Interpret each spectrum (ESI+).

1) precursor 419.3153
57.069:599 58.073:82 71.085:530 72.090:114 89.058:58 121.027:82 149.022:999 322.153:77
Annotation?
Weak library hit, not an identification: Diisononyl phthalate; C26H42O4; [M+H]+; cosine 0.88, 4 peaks. Ranked ion formulas (unconfirmed): C26H43O4+, score 0.74. The first would be C26H42O4 as [M+H]+. Under C26H43O4+: peaks explained: 149.022 C8H5O3+, 71.085 C5H11+, 57.069 C4H9+. Retention time: 9.1 min.

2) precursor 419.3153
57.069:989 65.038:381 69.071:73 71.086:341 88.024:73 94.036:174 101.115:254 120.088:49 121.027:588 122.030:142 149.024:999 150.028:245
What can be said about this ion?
Composition C26H43O4+; not identified further. Likely class: Benzene and substituted derivatives. A better scan would help confirm this. Retention time: 9.1 min.
Fragment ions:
  m/z 57.069 C4H9+
  m/z 65.038 C5H5+
  m/z 69.071 C5H9+
  m/z 71.086 C5H11+
  m/z 121.027 C7H5O2+

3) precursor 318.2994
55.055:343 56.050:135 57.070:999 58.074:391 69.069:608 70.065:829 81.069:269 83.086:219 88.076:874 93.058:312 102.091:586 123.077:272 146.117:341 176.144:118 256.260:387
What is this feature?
Ion C18H40NO3+, likely [M+H]+ of C18H39NO3; structure open. Retention time: 9.1 min.
Fragment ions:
  m/z 55.055 C4H7+
  m/z 56.050 C3H6N+
  m/z 57.070 C4H9+
  m/z 69.069 C5H9+
  m/z 70.065 C4H8N+
  m/z 83.086 C6H11+
  m/z 88.076 C4H10NO+
  m/z 102.091 C5H12NO+
  m/z 146.117 C7H16NO2+

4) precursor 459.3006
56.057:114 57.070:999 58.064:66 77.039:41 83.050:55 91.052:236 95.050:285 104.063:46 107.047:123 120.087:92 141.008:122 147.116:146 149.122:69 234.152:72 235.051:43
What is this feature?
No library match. No formula scored well. Low-mass fragments fit 147.116 C11H15+, 95.050 C6H7O+, 83.050 C5H7O+, 57.070 C4H9+. Retention time: 9.1 min.

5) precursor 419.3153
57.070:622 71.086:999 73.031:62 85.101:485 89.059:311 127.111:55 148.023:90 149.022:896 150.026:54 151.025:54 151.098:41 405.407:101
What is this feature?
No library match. No formula scored well. Low-mass fragments fit 89.059 C4H9O2+, 85.101 C6H13+, 71.086 C5H11+, 57.070 C4H9+. Commonly read as 89.059 (polyethylene glycol unit), though other structures fit. Retention time: 9.1 min.

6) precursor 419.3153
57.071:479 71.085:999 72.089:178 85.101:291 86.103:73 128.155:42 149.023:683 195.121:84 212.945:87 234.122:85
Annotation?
[M+H]+ of C26H42O4; a weak lead is Diisononyl phthalate, CC(C)CCCCCCOC(=O)c1ccccc1C(=O)OCCCCCCC(C)C or something close to it. A better scan would help confirm this. Retention time: 9.1 min.
Structure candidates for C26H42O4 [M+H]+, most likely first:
  Diisononyl phthalate, CC(C)CCCCCCOC(=O)c1ccccc1C(=O)OCCCCCCC(C)C 56%
  CC(C)CCCCCCCOC(=O)c1ccccc1C(=O)OCCCCCC(C)C 5%
  Dinonyl phthalate, CCCCCCCCCOC(=O)c1ccccc1C(=O)OCCCCCCCCC 5%
  Bis(3,5,5-trimethylhexyl) phthalate, CC(CCOC(=O)c1ccccc1C(=O)OCCC(C)CC(C)(C)C)CC(C)(C)C 5%
  CC(C)CCCCCCCCOC(=O)c1ccccc1C(=O)OCCCCC(C)C 4%
  none of these 25%
Fragment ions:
  m/z 57.071 C4H9+
  m/z 71.085 C5H11+
  m/z 85.101 C6H13+
  m/z 149.023 C8H5O3+

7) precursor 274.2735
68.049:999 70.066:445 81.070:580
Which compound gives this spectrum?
Ion C16H36NO2+, likely [M+H]+ of C16H35NO2; structure open. A better scan would help confirm this. Retention time: 9.1 min.
Structure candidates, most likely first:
  Lauryldiethanolamine, CCCCCCCCCCCCN(CCO)CCO as [M+H]+ 24%
  Palmitic acid, CCCCCCCCCCCCCCCC(=O)O as [M+NH4]+ 6%
  none of these 70%
Fragment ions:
  m/z 68.049 C4H6N+
  m/z 81.070 C6H9+

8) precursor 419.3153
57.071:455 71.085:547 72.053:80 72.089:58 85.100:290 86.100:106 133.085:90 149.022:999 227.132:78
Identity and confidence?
Composition C26H43O4+; not identified further. A better scan would help confirm this. Retention time: 9.2 min.
Fragment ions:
  m/z 57.071 C4H9+
  m/z 71.085 C5H11+
  m/z 85.100 C6H13+

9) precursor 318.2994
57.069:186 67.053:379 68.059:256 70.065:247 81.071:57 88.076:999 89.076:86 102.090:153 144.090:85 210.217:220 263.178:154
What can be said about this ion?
Best ion formula, uncertain: C18H40NO3+. Retention time: 9.2 min.
Fragment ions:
  m/z 57.069 C4H9+
  m/z 67.053 C5H7+
  m/z 70.065 C4H8N+
  m/z 88.076 C4H10NO+
  m/z 102.090 C5H12NO+

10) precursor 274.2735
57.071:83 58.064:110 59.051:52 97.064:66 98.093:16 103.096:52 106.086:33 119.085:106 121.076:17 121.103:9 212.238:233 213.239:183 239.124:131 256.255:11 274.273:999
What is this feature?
Best ion formula, uncertain: C16H36NO2+. Retention time: 9.2 min.

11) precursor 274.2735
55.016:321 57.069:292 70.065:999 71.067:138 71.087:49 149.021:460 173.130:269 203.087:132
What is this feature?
Ion C16H36NO2+, likely [M+H]+ of C16H35NO2; structure open. Retention time: 9.2 min.

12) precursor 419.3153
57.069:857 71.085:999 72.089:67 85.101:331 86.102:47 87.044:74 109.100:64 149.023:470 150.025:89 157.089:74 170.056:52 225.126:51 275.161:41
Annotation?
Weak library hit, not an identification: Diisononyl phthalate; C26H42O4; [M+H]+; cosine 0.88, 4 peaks. Ranked ion formulas (unconfirmed): C26H43O4+, score 0.77. The first would be C26H42O4 as [M+H]+. Under C26H43O4+: fragments: 149.023 C8H5O3+, 87.044 C4H7O2+, 85.101 C6H13+, 71.085 C5H11+, 57.069 C4H9+. Retention time: 9.2 min.

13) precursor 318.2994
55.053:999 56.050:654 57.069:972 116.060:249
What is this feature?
Best ion formula, uncertain: C18H40NO3+. Retention time: 9.2 min.
Structure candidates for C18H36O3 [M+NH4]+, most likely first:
  2-hydroxyoctadecanoate, CCCCCCCCCCCCCCCCC(O)C(=O)O 17%
  3-hydroxybutyl tetradecanoate, CCCCCCCCCCCCCC(=O)OCCC(C)O 10%
  10-hydroxydecyl octanoate, CCCCCCCC(=O)OCCCCCCCCCCO (in silico) 5%
  none of these 68%
Fragment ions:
  m/z 56.050 C3H6N+
  m/z 57.069 C4H9+

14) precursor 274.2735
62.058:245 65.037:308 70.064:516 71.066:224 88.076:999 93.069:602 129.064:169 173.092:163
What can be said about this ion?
Composition C16H36NO2+; not identified further. Retention time: 9.3 min.

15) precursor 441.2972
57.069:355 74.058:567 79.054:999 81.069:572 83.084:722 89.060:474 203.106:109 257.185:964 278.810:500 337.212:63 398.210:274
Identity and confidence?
Best ion formula, uncertain: C26H42NaO4+. A better scan would help confirm this. Retention time: 9.4 min.

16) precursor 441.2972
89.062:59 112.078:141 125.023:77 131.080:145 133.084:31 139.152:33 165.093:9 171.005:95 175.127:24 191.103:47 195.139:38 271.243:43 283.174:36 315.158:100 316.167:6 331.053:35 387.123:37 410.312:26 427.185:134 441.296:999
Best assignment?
Best ion formula, uncertain: C26H42NaO4+. A better scan would help confirm this. Retention time: 9.4 min.

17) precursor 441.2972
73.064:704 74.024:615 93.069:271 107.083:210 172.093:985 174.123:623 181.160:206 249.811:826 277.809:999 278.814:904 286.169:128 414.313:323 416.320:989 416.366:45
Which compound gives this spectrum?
Best ion formula, uncertain: C26H42NaO4+. A better scan would help confirm this. Some main peaks are unassigned, so the spectrum may be mixed. Retention time: 9.4 min.

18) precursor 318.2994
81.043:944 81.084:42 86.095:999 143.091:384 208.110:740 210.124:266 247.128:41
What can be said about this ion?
Best ion formula, uncertain: C18H40NO3+. Retention time: 9.4 min.

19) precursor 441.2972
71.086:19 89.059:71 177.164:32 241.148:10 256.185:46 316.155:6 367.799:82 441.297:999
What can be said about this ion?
Best ion formula, uncertain: C26H42NaO4+. A better scan would help confirm this. Retention time: 9.4 min.

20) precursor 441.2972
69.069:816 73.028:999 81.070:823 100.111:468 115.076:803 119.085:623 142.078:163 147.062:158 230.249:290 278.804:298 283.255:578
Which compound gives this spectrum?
[M+Na]+ of C26H42O4; best candidate, uncertain: Maxacalcitol, C=C1C(=CC=C2CCCC3(C)C2CCC3C(C)OCCC(C)(C)O)CC(O)CC1O. Retention time: 9.4 min.
Structure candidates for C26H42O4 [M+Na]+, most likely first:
  Maxacalcitol, C=C1C(=CC=C2CCCC3(C)C2CCC3C(C)OCCC(C)(C)O)CC(O)CC1O 54%
  none of these 46%
Fragment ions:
  m/z 69.069 C5H9+
  m/z 73.028 C3H5O2+
  m/z 81.070 C6H9+
  m/z 115.076 C6H11O2+
  m/z 119.085 C9H11+
  m/z 142.078 C11H10+•

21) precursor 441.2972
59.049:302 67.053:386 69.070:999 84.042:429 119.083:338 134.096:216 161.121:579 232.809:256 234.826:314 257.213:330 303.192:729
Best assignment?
Best ion formula, uncertain: C26H42NaO4+. A better scan would help confirm this. Retention time: 9.4 min.

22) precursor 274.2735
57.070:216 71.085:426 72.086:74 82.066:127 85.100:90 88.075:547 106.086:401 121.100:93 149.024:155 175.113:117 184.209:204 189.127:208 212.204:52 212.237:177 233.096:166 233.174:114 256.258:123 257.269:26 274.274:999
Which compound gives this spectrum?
[M+H]+ of C16H35NO2; a weak lead is Lauryldiethanolamine, CCCCCCCCCCCCN(CCO)CCO or something close to it. Retention time: 9.4 min.
Structure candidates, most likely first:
  Lauryldiethanolamine, CCCCCCCCCCCCN(CCO)CCO as [M+H]+ 44%
  Palmitic acid, CCCCCCCCCCCCCCCC(=O)O as [M+NH4]+ 10%
  none of these 46%
Fragment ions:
  m/z 57.070 C4H9+
  m/z 71.085 C5H11+
  m/z 85.100 C6H13+
  m/z 88.075 C4H10NO+
  m/z 106.086 C4H12NO2+
  m/z 121.100 C9H13+
  m/z 212.237 C14H30N+
  m/z 274.274 precursor

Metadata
Species: Tunicata
MS platform: 6545 Q-TOF LC/MS
Preparation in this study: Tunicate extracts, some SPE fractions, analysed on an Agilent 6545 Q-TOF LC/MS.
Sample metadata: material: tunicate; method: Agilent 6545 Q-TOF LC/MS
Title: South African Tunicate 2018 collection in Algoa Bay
